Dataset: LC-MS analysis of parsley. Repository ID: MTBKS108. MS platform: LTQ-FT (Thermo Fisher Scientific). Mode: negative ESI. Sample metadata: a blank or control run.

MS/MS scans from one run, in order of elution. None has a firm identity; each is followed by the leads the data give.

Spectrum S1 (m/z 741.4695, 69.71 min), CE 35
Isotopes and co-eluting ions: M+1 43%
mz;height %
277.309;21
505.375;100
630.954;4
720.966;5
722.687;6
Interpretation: Candidate ion formulas, none certain: C40H70O10P- (33% of fragment height); C42H65N2O9- (33% of fragment height).

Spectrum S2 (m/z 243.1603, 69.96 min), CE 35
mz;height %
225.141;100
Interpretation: Tentative composition C13H23O4-. Much of the strong signal is not assigned to this ion.

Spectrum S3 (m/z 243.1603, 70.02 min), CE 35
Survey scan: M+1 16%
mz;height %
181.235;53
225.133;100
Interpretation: Tentative composition C13H23O4-. Much of the strong signal is not assigned to this ion.

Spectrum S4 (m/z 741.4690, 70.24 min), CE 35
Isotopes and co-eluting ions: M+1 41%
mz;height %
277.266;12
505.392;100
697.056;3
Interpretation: Candidate ion formulas, none certain: C42H65N2O9- (61% of fragment height).

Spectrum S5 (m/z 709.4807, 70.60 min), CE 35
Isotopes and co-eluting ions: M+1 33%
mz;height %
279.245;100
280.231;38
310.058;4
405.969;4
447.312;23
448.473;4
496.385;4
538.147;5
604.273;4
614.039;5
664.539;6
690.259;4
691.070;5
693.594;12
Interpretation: Tentatively CCCCCC=CCC=CCCCCCCCC(=O)OCC(COP(=O)(O)OC)OC(=O)CCCCCCCC=CCC=CCCCCC or a related isomer (C40H71O8P, [M-H]-). This scan alone may not settle the call.
Peak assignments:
  447.312 = C27H43O5-

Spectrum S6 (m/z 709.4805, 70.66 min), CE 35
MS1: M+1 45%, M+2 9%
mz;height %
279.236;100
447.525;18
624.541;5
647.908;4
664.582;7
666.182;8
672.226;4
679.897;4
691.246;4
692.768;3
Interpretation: Tentative composition C40H70O8P-.

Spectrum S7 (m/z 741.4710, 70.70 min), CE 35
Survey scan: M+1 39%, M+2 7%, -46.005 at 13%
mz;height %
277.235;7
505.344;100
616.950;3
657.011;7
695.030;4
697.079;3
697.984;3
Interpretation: Not annotated.

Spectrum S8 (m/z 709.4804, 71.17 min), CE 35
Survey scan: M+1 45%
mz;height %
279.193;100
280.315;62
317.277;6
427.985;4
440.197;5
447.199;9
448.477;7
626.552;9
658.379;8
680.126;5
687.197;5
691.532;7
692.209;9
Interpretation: Candidate ion formulas, none certain: C42H65N2O7- (40% of fragment height).

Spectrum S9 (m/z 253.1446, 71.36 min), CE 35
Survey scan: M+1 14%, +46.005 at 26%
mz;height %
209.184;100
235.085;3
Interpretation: Ion formula C14H21O4-; adduct and structure open. This scan alone may not settle the call. Much of the strong signal is not assigned to this ion.

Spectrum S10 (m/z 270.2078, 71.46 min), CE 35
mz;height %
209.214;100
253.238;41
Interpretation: Tentative composition C15H28NO3-.
Candidates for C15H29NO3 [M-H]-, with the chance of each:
  18% 6-(nonanoylamino)hexanoic acid, CCCCCCCCC(=O)NCCCCCC(=O)O
  7% N-Dodecanoyl-N-methylglycine, CCCCCCCCCCCC(=O)N(C)CC(=O)O
  75% other

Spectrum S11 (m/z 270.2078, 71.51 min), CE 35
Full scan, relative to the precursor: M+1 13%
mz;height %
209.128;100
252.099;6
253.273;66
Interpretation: Tentative composition C15H28NO3-. This scan alone may not settle the call. Much of the strong signal is not assigned to this ion.

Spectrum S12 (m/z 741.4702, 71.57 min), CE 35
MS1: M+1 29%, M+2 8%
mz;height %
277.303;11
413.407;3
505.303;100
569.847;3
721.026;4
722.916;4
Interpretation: Candidate ion formulas, none certain: C42H65N2O9- (40% of fragment height).

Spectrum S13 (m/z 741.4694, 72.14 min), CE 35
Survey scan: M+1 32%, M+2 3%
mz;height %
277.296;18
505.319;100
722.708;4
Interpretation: Candidate ion formulas, none certain: C40H70O10P- (37% of fragment height); C42H65N2O9- (42% of fragment height).

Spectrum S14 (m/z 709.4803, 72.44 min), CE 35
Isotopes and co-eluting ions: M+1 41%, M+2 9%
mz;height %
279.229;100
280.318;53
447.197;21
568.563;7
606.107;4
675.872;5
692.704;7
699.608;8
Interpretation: Tentative composition C40H70O8P-. Much of the strong signal is not assigned to this ion.

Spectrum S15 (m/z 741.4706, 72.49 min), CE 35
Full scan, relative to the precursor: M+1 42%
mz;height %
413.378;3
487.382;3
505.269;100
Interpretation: Tentative composition C40H70O10P-. This ion alone may not settle the call. Much of the strong signal is not assigned to this ion.

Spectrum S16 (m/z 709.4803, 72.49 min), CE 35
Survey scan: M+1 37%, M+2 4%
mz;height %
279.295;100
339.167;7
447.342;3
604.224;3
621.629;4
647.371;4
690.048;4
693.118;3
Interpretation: Tentative composition C40H70O8P-. This scan alone may not settle the call. Much of the strong signal is not assigned to this ion.

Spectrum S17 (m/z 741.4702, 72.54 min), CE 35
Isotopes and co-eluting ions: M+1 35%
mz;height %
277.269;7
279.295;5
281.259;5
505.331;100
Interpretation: Tentatively the lipid PA 36:4 (C39H69O8P, [M+HCOO]-). This ion alone may not settle the call.
Peak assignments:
  505.331 = C26H50O7P-

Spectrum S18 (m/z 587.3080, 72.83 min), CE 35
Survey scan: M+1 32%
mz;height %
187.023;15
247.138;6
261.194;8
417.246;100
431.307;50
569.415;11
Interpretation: Candidate ion formulas, none certain: C30H43N4O8- (60% of fragment height).

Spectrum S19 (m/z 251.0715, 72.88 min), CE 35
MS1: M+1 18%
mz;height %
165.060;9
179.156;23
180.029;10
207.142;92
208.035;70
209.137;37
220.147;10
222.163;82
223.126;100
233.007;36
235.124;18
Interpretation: Tentative composition C16H11O3-. This scan alone may not settle the call.

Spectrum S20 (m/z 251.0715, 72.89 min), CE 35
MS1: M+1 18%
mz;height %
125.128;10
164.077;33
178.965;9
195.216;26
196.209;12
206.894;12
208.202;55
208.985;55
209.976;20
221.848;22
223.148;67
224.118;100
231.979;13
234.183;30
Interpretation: Tentative composition C16H11O3-. This scan alone may not settle the call.

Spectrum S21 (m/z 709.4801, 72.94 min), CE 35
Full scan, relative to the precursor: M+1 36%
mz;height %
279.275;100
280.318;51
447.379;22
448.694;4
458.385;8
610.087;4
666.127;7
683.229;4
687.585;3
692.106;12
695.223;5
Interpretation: Tentative composition C40H70O8P-. This scan alone may not settle the call. Much of the strong signal is not assigned to this ion.

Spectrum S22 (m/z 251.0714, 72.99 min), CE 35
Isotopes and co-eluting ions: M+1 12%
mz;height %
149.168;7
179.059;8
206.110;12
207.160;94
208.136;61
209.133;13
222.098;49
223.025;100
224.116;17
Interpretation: Tentative composition C16H11O3-. This scan alone may not settle the call.

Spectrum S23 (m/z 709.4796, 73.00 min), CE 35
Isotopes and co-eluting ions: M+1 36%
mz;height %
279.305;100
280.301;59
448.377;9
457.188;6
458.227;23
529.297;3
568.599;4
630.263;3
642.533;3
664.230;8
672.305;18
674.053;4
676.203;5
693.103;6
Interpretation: Tentative composition C40H70O8P-. This scan alone may not settle the call. Much of the strong signal is not assigned to this ion.

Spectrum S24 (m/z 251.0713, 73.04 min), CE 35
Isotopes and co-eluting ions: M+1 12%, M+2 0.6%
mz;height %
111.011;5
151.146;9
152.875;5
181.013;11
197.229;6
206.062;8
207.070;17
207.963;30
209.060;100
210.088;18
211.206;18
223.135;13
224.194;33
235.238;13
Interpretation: Tentative composition C16H11O3-. Much of the strong signal is not assigned to this ion.

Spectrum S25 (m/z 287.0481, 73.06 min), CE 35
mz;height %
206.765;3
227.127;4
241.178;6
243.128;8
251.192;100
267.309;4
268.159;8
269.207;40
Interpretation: Tentative composition C16H12ClO3-. This ion alone may not settle the call. Much of the strong signal is not assigned to this ion.

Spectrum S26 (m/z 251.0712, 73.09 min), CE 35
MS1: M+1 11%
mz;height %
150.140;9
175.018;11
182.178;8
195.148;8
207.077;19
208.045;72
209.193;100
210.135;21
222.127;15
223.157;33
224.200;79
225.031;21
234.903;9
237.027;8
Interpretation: Tentative composition C16H11O3-. This scan alone may not settle the call. Much of the strong signal is not assigned to this ion.

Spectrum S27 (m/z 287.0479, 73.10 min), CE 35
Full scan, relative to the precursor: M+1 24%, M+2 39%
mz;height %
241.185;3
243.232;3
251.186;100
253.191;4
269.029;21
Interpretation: Tentative composition C16H12ClO3-. This ion alone may not settle the call. Much of the strong signal is not assigned to this ion.

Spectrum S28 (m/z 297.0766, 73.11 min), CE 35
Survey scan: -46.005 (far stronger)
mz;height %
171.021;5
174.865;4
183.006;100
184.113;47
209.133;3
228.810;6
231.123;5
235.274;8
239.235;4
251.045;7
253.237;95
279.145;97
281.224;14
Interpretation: Tentative composition C17H13O5-. This ion alone may not settle the call. Much of the strong signal is not assigned to this ion.

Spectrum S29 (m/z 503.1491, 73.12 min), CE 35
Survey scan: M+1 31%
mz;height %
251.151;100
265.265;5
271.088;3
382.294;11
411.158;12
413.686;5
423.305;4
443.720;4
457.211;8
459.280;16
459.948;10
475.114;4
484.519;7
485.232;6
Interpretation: Candidate ion formulas, none certain: C25H28O9P- (32% of fragment height).
